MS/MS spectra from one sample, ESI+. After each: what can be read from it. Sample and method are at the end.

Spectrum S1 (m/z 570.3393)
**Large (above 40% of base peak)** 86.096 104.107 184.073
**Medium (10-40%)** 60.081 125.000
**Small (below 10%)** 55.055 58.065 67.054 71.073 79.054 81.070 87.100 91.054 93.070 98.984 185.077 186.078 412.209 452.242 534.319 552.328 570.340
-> Tentatively the lipid LPC 18:1;O3 (C26H52NO10P, [M+H]+). This scan alone may not settle the call. Estimated probability 0.76. RT = 156 s.
Annotated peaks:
m/z 60.081 C3H10N+
m/z 86.096 C5H12N+
m/z 104.107 C5H14NO+
m/z 125.000 C2H6O4P+
m/z 184.073 C5H15NO4P+
m/z 412.209 C17H35NO8P+
m/z 552.328 C26H51NO9P+
m/z 570.340 C26H53NO10P+ precursor

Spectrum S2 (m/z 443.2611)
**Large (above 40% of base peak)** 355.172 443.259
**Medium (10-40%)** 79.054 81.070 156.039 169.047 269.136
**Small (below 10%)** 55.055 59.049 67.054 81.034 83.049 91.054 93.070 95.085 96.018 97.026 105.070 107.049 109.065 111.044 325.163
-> Best ion formula, uncertain: C21H40NaO8+. Another ion of the same compound would help confirm this. Estimated probability 0.71. RT = 156 s.
Annotated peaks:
m/z 55.055 C4H7+
m/z 59.049 C3H7O+
m/z 67.054 C5H7+
m/z 79.054 C6H7+
m/z 81.034 C5H5O+
m/z 81.070 C6H9+
m/z 83.049 C5H7O+
m/z 91.054 C7H7+
m/z 93.070 C7H9+
m/z 95.085 C7H11+
m/z 97.026 C3H6NaO2+
m/z 105.070 C8H9+
m/z 107.049 C7H7O+
m/z 109.065 C7H9O+
m/z 111.044 C6H7O2+
m/z 169.047 C6H10NaO4+
m/z 269.136 C12H22NaO5+
m/z 325.163 C15H26NaO6+
m/z 355.172 C16H28NaO7+
m/z 443.259 C21H40NaO8+ precursor

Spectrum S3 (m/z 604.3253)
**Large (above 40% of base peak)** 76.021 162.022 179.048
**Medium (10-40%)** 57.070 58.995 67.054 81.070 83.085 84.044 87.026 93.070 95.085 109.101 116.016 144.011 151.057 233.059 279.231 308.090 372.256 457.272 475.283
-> Likely formula C28H49N3O9S ([M+H]+, ion C28H50N3O9S+). Class: Carboxylic acids and derivatives. Estimated probability 0.80. RT = 157 s.
Annotated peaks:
m/z 57.070 C4H9+
m/z 58.995 C2H3S+
m/z 67.054 C5H7+
m/z 76.021 C2H6NS+
m/z 81.070 C6H9+
m/z 83.085 C6H11+
m/z 84.044 C4H6NO+
m/z 87.026 C4H7S+
m/z 93.070 C7H9+
m/z 95.085 C7H11+
m/z 109.101 C8H13+
m/z 116.016 C4H6NOS+
m/z 144.011 C5H6NO2S+
m/z 151.057 C9H11S+
m/z 162.022 C5H8NO3S+
m/z 233.059 C8H13N2O4S+
m/z 279.231 C18H31O2+
m/z 308.090 C10H18N3O6S+
m/z 372.256 C20H38NO3S+
m/z 457.272 C23H41N2O5S+
m/z 475.283 C23H43N2O6S+

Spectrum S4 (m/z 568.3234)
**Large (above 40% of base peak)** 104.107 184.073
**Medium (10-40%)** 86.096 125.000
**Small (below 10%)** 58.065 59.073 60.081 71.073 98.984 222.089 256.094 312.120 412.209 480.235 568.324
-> Tentatively the lipid PC 18:1;O2 (C26H50NO10P, [M+H]+). Estimated probability 0.67. RT = 158 s.
Annotated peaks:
m/z 60.081 C3H10N+
m/z 86.096 C5H12N+
m/z 104.107 C5H14NO+
m/z 125.000 C2H6O4P+
m/z 184.073 C5H15NO4P+
m/z 568.324 C26H51NO10P+ precursor

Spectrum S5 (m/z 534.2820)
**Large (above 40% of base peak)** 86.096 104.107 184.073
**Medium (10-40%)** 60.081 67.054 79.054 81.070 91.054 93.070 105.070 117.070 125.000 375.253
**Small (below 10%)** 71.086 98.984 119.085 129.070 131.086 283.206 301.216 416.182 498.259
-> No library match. Ranked ion formulas (unconfirmed): C25H45NO9P+, score 0.86; C30H41NNaO6+, score 0.10. If right, neutral C25H44NO9P, [M+H]+. Under C25H45NO9P+: assigned ions: 416.182 C19H31NO7P+, 375.253 C23H35O4+, 301.216 C20H29O2+, 283.206 C20H27O+, 184.073 C5H15NO4P+, 131.086 C10H11+, 129.070 C10H9+, 125.000 C2H6O4P+, 119.085 C9H11+, 117.070 C9H9+, 105.070 C8H9+, 104.107 C5H14NO+, 98.984 H4O4P+, 93.070 C7H9+, 91.054 C7H7+, 86.096 C5H12N+, 81.070 C6H9+, 79.054 C6H7+, 71.086 C5H11+, 67.054 C5H7+, 60.081 C3H10N+. RT = 158 s

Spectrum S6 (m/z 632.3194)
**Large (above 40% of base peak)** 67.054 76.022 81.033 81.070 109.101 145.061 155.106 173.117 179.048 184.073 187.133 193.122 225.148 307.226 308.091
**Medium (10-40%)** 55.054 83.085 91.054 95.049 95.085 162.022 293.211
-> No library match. Formula: undetermined. By mass alone: 173.117 C9H17O3+, 155.106 C9H15O2+, 145.061 C5H9N2O3+, 109.101 C8H13+, 95.085 C7H11+, 95.049 C6H7O+, 91.054 C7H7+, 83.085 C6H11+, 81.070 C6H9+, 81.033 C5H5O+, 67.054 C5H7+, 55.054 C4H7+. Often a marker: 91.054 (benzyl or tropylium); isomers are possible. RT = 159 s

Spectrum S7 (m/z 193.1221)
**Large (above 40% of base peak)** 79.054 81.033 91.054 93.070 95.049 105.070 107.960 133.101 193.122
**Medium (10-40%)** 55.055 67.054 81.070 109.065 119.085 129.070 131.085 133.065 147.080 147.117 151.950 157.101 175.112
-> Composition C12H17O2+; not identified further. Estimated probability 1.00. RT = 159 s.
Annotated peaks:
m/z 55.055 C4H7+
m/z 67.054 C5H7+
m/z 79.054 C6H7+
m/z 81.033 C5H5O+
m/z 81.070 C6H9+
m/z 91.054 C7H7+
m/z 93.070 C7H9+
m/z 95.049 C6H7O+
m/z 105.070 C8H9+
m/z 109.065 C7H9O+
m/z 119.085 C9H11+
m/z 129.070 C10H9+
m/z 131.085 C10H11+
m/z 133.065 C9H9O+
m/z 133.101 C10H13+
m/z 147.080 C10H11O+
m/z 147.117 C11H15+
m/z 157.101 C12H13+
m/z 175.112 C12H15O+
m/z 193.122 C12H17O2+ precursor

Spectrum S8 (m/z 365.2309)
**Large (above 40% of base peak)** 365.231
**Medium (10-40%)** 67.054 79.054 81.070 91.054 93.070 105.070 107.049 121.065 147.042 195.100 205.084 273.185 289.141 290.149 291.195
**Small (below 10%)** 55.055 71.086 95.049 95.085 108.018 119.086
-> Best ion formula, uncertain: C21H33O5+. This scan alone may not settle the call. Estimated probability 0.74. RT = 160 s.
Annotated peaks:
m/z 55.055 C4H7+
m/z 67.054 C5H7+
m/z 71.086 C5H11+
m/z 79.054 C6H7+
m/z 81.070 C6H9+
m/z 91.054 C7H7+
m/z 93.070 C7H9+
m/z 95.049 C6H7O+
m/z 95.085 C7H11+
m/z 105.070 C8H9+
m/z 107.049 C7H7O+
m/z 119.086 C9H11+
m/z 121.065 C8H9O+
m/z 273.185 C18H25O2+
m/z 291.195 C18H27O3+
m/z 365.231 C21H33O5+ precursor

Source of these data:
Organism: Mus musculus
Acquired on: Q Exactive
Preparation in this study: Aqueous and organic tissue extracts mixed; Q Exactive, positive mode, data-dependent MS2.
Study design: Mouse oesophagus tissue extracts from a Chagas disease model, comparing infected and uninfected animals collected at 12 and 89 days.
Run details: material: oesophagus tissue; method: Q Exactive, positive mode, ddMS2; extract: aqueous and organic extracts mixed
Title: Mice GIMap Oesophagus Positive
